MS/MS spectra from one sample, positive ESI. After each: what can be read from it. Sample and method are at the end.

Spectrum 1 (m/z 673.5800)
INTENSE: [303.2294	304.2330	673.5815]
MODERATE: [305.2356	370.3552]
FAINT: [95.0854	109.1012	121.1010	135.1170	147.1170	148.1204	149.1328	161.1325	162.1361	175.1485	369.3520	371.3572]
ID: Best ion formula, uncertain: C45H76NaO2+. What was isolated is the M+2 isotope of that ion. It comes off at 1706 s.

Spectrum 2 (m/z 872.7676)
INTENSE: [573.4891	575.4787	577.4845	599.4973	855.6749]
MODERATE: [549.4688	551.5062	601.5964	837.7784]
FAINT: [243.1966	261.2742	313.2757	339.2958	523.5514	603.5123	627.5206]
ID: Composition C55H102NO6+; not identified further. Much of the strong signal is not assigned to this ion. It comes off at 1645 s.

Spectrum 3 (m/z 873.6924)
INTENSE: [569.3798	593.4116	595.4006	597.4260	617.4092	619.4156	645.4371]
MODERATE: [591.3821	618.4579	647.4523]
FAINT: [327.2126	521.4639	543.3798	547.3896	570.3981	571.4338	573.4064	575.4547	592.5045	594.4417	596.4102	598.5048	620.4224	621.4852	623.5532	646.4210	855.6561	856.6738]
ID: Composition C55H94NaO6+; not identified further. A better scan would help confirm this. It comes off at 1588 s.

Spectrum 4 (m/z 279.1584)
INTENSE: [149.0233 [C8H5O3+]]
FAINT: [279.1552]
ID: C16H23O4+; most likely C16H22O4 as [M+H]+. No structure assigned. Likely class: Benzene and substituted derivatives. It comes off at 2028 s.
Structure candidates for C16H22O4 [M+H]+, most likely first: Dibutyl phthalate, CCCCOC(=O)c1ccccc1C(=O)OCCCC 27% | Octyl hydrogen phthalate, CCCCCCCCOC(=O)c1ccccc1C(=O)O 7% | Diisobutyl phthalate, CC(C)COC(=O)c1ccccc1C(=O)OCC(C)C 7% | other 59%

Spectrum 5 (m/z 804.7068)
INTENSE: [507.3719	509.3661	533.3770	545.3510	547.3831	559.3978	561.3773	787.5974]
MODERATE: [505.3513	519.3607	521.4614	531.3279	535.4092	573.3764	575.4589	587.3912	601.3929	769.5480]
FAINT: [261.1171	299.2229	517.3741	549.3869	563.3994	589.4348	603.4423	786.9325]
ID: Best ion formula, uncertain: C50H94NO6+. Much of the strong signal is not assigned to this ion. It comes off at 1583 s.

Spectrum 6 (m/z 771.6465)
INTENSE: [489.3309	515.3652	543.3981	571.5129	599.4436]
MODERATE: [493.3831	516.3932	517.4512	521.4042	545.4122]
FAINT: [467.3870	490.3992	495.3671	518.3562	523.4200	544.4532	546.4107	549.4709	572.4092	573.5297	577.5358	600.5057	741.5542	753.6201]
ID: Composition C47H88NaO6+; not identified further. A better scan would help confirm this. It comes off at 1593 s.

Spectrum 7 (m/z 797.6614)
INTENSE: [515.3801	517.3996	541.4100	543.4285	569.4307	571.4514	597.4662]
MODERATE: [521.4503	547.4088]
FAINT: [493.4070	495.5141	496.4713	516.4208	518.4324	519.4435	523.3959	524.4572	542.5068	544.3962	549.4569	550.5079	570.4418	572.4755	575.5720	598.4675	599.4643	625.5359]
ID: Composition C49H90NaO6+; not identified further. A better scan would help confirm this. Much of the strong signal is not assigned to this ion. It comes off at 1593 s.

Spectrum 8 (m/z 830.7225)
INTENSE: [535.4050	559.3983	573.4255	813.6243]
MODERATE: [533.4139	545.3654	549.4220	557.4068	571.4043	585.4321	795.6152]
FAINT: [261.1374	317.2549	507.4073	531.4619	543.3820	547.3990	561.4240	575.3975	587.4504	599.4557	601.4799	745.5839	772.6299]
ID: Best ion formula, uncertain: C52H96NO6+. Much of the strong signal is not assigned to this ion. It comes off at 1589 s.

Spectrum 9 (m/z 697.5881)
INTENSE: [329.2452 [C20H34NaO2+]	697.5900 [C47H78NaO2+ precursor]]
MODERATE: [369.3521 [C27H45+]]
FAINT: [95.0853	109.1012	135.1170	147.1170 [C11H15+]	149.1325	161.1326 [C12H17+]	175.1483]
ID: C47H78NaO2+; most likely C47H78O2 as [M+Na]+. No structure assigned. Likely class: Steroids and steroid derivatives. It comes off at 1708 s.

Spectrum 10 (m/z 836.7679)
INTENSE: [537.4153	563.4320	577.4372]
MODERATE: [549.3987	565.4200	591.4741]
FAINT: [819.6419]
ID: Composition C52H102NO6+; not identified further. A better scan would help confirm this. Much of the strong signal is not assigned to this ion. It comes off at 1664 s.

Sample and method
Organism: Homo sapiens
MS platform: LTQ Velos ETD
Material: blood plasma
Method: LC-MS/MS lipidomics, positive mode
Clinical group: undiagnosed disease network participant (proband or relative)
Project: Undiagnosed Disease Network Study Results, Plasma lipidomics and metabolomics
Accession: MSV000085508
